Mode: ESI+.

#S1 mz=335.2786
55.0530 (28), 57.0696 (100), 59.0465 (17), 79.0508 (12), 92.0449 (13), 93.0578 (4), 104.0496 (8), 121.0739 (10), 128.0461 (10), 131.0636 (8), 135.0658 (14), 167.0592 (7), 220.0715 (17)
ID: C18H39O5+; most likely C18H38O5 as [M+H]+. No structure assigned. Class: Organooxygen compounds. This scan alone may not settle the call. Elutes at 2.4 min.
Possible structures for C18H38O5 [M+H]+ (probability): 2-[2-[2-(2-decoxyethoxy)ethoxy]ethoxy]ethanol, CCCCCCCCCCOCCOCCOCCOCCO (0.42); 2-[2-[2-[2-(3-methylnonoxy)ethoxy]ethoxy]ethoxy]ethanol, CCCCCCC(C)CCOCCOCCOCCOCCO (0.05); something else (0.53)
Peak assignments: 135.0658 C5H11O4+; 57.0696 C4H9+; 55.0530 C4H7+

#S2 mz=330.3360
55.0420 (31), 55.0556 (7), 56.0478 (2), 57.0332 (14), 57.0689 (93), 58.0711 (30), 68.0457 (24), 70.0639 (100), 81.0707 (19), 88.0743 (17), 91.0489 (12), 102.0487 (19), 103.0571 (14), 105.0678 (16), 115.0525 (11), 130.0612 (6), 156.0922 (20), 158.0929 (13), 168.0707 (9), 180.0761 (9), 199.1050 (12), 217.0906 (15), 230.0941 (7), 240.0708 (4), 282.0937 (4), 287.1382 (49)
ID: Ion formula probably C20H44NO2+. Elutes at 2.4 min.
Peak assignments: 81.0707 C6H9+; 57.0689 C4H9+; 57.0332 C3H5O+; 55.0556 C4H7+

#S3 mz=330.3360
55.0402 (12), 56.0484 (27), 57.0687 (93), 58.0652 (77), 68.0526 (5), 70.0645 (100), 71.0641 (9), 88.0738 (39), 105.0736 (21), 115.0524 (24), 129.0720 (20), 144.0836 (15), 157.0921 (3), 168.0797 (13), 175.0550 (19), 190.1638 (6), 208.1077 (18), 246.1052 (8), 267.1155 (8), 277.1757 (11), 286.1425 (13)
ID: Ion formula probably C20H44NO2+. Elutes at 2.4 min.
Possible structures (probability): 2-[hexadecyl(2-hydroxyethyl)amino]ethanol, CCCCCCCCCCCCCCCCN(CCO)CCO as [M+H]+ (0.16); ethyl stearate, CCCCCCCCCCCCCCCCCC(=O)OCC as [M+NH4]+ (0.05); 3-[3-hydroxypropyl(tetradecyl)amino]propan-1-ol, CCCCCCCCCCCCCCN(CCCO)CCCO as [M+H]+ (0.03); something else (0.76)
Peak assignments: 88.0738 C4H10NO+; 70.0645 C4H8N+; 58.0652 C3H8N+; 57.0687 C4H9+; 56.0484 C3H6N+

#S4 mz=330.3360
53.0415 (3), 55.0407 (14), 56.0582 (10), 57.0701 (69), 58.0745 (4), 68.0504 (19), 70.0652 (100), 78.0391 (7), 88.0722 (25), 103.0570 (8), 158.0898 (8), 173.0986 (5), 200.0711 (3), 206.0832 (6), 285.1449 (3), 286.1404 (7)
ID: The ion is C20H44NO2+. Class: Fatty Acyls. This scan alone may not settle the call. Elutes at 2.4 min.
Peak assignments: 57.0701 C4H9+

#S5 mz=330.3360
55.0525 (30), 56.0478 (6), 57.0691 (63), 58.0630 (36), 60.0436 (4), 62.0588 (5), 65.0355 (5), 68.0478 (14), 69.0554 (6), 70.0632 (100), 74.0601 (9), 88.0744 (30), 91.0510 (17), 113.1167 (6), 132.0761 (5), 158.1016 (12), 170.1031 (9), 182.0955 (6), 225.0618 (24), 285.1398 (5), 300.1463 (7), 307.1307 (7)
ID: The ion is C20H44NO2+. This scan alone may not settle the call. Some main peaks are unassigned, so the spectrum may be mixed. Elutes at 2.4 min.

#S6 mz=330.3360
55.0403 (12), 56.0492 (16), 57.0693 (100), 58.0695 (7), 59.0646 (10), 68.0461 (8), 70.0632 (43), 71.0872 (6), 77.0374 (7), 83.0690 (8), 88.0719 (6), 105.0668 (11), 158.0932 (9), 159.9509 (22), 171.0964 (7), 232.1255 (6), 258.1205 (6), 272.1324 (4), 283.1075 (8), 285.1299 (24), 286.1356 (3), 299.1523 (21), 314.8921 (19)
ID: The ion is C20H44NO2+. Some main peaks are unassigned, so the spectrum may be mixed. Elutes at 2.4 min.

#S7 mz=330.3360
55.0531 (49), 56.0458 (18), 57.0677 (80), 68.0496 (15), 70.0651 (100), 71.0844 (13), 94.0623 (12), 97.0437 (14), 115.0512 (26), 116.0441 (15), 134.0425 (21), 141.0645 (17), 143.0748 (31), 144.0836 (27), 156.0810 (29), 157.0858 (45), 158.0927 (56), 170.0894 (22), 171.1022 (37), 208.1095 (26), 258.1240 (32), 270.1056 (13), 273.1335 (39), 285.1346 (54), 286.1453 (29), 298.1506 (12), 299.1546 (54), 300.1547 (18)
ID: The ion is C20H44NO2+. This scan alone may not settle the call. Some main peaks are unassigned, so the spectrum may be mixed. Elutes at 2.5 min.

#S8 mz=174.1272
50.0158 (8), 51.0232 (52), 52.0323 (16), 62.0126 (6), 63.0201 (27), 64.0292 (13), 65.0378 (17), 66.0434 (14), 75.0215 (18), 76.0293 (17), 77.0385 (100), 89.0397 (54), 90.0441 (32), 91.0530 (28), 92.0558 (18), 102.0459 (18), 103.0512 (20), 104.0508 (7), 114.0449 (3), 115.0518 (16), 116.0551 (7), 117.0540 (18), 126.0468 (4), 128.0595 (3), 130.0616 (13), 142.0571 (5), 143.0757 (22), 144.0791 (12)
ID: [M+H]+ of C12H15N; best candidate, uncertain: 2,2,4-Trimethyl-1,2-dihydroquinoline, CC1=CC(C)(C)Nc2ccccc21. Elutes at 2.5 min.
Possible structures for C12H15N [M+H]+ (probability): 2,2,4-Trimethyl-1,2-dihydroquinoline, CC1=CC(C)(C)Nc2ccccc21 (0.54); something else (0.46)
Peak assignments: 144.0791 C10H10N+ (loss of C2H6); 91.0530 C7H7+ (loss of C5H9N); 89.0397 C7H5+ (loss of C5H11N); 77.0385 C6H5+ (loss of C6H11N); 65.0378 C5H5+; 51.0232 C4H3+

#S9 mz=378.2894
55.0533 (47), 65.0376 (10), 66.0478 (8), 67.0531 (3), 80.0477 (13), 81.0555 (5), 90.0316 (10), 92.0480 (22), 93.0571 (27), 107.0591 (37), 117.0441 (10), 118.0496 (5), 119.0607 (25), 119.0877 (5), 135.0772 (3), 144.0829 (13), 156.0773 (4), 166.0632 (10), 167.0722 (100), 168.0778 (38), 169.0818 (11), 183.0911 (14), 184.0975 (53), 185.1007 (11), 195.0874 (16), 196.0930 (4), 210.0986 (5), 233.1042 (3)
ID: Fragments with one fitting formula: 118.0496 C4H8NO3+, 55.0533 C4H7+. Elutes at 2.5 min.

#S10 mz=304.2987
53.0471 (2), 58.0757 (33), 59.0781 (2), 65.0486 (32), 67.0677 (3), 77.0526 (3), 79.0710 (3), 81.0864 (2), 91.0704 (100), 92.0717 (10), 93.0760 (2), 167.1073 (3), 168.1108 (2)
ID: The ion is C21H38N+. Some main peaks are unassigned, so the spectrum may be mixed. Elutes at 2.5 min.

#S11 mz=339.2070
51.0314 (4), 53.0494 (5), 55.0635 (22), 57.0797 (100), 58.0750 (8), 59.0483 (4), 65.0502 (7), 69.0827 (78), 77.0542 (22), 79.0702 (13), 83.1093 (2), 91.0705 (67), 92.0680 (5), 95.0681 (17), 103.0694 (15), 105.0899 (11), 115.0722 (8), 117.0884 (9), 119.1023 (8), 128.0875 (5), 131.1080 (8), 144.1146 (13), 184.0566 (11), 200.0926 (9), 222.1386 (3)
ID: Ion formula probably C21H27N2O2+. This scan alone may not settle the call. Some main peaks are unassigned, so the spectrum may be mixed. Elutes at 2.5 min.

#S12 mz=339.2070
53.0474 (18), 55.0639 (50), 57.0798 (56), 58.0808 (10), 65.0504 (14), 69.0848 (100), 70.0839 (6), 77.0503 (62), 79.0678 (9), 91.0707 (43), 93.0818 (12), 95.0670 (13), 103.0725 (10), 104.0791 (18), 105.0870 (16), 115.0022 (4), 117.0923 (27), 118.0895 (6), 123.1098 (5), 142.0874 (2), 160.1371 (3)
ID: Ion formula probably C21H27N2O2+. This scan alone may not settle the call. Some main peaks are unassigned, so the spectrum may be mixed. Elutes at 2.5 min.

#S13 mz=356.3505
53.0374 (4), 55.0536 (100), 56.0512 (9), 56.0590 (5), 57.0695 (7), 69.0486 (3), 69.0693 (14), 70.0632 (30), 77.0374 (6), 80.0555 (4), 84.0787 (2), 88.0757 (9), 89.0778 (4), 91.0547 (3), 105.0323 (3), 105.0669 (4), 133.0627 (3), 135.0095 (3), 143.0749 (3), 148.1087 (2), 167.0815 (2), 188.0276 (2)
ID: [M+H]+ of C22H45NO2; probably n-oleyldiethanolamine, CCCCCCCCC=CCCCCCCCCN(CCO)CCO or a near isomer. Elutes at 2.5 min.
Possible structures for C22H45NO2 [M+H]+ (probability): n-oleyldiethanolamine, CCCCCCCCC=CCCCCCCCCN(CCO)CCO (0.72); something else (0.28)
Peak assignments: 88.0757 C4H10NO+; 77.0374 C6H5+; 70.0632 C4H8N+; 69.0693 C5H9+; 57.0695 C4H9+; 55.0536 C4H7+; 53.0374 C4H5+

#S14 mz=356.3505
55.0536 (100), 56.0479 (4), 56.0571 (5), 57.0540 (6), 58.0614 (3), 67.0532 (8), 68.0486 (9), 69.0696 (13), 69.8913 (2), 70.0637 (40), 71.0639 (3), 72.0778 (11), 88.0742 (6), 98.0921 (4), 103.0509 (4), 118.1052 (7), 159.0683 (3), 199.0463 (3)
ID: [M+H]+ of C22H45NO2; probably n-oleyldiethanolamine, CCCCCCCCC=CCCCCCCCCN(CCO)CCO or a near isomer. Elutes at 2.5 min.
Possible structures for C22H45NO2 [M+H]+ (probability): n-oleyldiethanolamine, CCCCCCCCC=CCCCCCCCCN(CCO)CCO (0.72); something else (0.28)
Peak assignments: 88.0742 C4H10NO+; 70.0637 C4H8N+; 69.0696 C5H9+; 68.0486 C4H6N+; 67.0532 C5H7+; 56.0479 C3H6N+; 55.0536 C4H7+

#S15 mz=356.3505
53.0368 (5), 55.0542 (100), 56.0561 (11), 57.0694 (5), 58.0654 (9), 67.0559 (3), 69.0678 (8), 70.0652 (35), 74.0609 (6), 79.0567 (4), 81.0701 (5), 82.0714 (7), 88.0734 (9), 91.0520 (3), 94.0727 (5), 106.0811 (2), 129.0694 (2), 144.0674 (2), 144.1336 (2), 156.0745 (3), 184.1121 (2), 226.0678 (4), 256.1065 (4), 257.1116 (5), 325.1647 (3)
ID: Ion formula probably C22H46NO2+. This scan alone may not settle the call. Elutes at 2.6 min.
Peak assignments: 81.0701 C6H9+; 74.0609 C3H8NO+; 70.0652 C4H8N+; 58.0654 C3H8N+; 57.0694 C4H9+; 55.0542 C4H7+; 53.0368 C4H5+

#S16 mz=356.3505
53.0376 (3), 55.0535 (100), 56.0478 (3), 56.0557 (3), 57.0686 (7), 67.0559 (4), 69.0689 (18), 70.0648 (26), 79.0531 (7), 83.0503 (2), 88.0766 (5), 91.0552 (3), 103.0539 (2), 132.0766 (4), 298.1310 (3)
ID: [M+H]+ of C22H45NO2; probably n-oleyldiethanolamine, CCCCCCCCC=CCCCCCCCCN(CCO)CCO or a near isomer. Elutes at 2.6 min.
Possible structures for C22H45NO2 [M+H]+ (probability): n-oleyldiethanolamine, CCCCCCCCC=CCCCCCCCCN(CCO)CCO (0.73); something else (0.27)
Peak assignments: 88.0766 C4H10NO+; 79.0531 C6H7+; 70.0648 C4H8N+; 69.0689 C5H9+; 57.0686 C4H9+; 55.0535 C4H7+

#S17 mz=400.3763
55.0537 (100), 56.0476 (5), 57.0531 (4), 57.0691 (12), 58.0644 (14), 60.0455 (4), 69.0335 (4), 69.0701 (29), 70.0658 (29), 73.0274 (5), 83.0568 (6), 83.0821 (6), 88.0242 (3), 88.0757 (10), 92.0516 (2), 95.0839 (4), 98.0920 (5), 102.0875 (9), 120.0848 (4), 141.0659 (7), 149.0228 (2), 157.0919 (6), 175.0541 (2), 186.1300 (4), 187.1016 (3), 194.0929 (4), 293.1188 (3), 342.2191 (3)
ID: Ion formula probably C24H50NO3+. This scan alone may not settle the call. Elutes at 2.6 min.
Peak assignments: 88.0757 C4H10NO+; 73.0274 C3H5O2+; 70.0658 C4H8N+; 69.0701 C5H9+; 69.0335 C4H5O+; 58.0644 C3H8N+; 57.0691 C4H9+; 55.0537 C4H7+

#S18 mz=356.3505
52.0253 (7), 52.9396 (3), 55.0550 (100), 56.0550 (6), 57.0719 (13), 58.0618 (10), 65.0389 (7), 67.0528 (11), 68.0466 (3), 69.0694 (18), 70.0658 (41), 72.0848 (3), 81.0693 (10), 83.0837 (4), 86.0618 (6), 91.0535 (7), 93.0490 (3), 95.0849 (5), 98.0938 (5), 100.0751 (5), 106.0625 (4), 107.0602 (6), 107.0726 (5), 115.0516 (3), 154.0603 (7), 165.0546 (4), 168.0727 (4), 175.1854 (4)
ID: [M+H]+ of C22H45NO2; probably n-oleyldiethanolamine, CCCCCCCCC=CCCCCCCCCN(CCO)CCO or a near isomer. Elutes at 2.6 min.
Possible structures for C22H45NO2 [M+H]+ (probability): n-oleyldiethanolamine, CCCCCCCCC=CCCCCCCCCN(CCO)CCO (0.71); something else (0.29)
Peak assignments: 100.0751 C5H10NO+; 95.0849 C7H11+; 91.0535 C7H7+; 81.0693 C6H9+; 70.0658 C4H8N+; 69.0694 C5H9+; 67.0528 C5H7+; 65.0389 C5H5+; 55.0550 C4H7+

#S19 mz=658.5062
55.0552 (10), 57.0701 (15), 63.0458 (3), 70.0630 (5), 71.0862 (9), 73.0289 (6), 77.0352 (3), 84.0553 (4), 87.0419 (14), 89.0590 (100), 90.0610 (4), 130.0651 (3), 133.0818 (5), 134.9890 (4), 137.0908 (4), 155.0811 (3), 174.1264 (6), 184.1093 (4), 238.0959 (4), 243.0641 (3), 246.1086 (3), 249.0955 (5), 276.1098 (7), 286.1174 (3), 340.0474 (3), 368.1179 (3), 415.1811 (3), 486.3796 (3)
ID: Ion formula probably C33H72NO11+. Elutes at 2.6 min.
Possible structures for C33H68O11 [M+NH4]+ (probability): C13-Alcohol-10-ethoxylate, CCCCCCCCCCCCCOCCOCCOCCOCCOCCOCCOCCOCCOCCOCCO (0.14); something else (0.86)
Peak assignments: 249.0955 C10H17O7+; 174.1264 C12H16N+; 89.0590 C4H9O2+; 73.0289 C3H5O2+; 71.0862 C5H11+; 57.0701 C4H9+; 55.0552 C4H7+

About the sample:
Species: Antarctic bacteria
Instrument: Agilent QTOF
Preparation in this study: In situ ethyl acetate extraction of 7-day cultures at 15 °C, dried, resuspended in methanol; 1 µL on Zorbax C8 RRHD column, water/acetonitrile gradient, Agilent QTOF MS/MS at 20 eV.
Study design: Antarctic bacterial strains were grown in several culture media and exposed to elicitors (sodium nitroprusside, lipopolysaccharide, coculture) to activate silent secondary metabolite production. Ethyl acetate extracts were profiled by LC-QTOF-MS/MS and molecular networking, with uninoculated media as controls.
Sample: medium: CGA
Title: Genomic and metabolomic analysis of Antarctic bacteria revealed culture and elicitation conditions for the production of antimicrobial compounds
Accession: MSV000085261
